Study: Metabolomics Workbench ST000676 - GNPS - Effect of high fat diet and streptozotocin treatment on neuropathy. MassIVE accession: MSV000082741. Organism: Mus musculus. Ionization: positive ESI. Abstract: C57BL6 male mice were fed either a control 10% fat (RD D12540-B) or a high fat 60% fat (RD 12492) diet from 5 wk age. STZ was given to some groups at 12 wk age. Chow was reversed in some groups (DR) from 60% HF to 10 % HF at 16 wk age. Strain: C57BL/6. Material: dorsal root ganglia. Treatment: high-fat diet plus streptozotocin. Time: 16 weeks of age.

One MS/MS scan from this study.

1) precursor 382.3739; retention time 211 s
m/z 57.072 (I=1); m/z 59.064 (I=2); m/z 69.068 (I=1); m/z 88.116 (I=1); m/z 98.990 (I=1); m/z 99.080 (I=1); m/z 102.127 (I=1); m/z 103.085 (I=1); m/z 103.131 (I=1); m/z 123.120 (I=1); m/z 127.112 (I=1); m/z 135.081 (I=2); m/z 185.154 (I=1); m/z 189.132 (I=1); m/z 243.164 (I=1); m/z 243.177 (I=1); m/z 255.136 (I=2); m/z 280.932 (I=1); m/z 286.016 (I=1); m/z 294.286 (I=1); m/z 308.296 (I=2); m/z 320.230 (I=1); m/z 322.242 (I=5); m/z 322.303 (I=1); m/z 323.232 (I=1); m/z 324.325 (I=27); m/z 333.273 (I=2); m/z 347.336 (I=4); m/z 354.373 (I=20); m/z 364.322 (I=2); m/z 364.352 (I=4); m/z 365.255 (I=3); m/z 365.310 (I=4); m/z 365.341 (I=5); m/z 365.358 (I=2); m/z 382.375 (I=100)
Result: Precursor loses H2O + NH3 to 347.336. Fragments with one fitting formula: 102.127 C6H16N+.
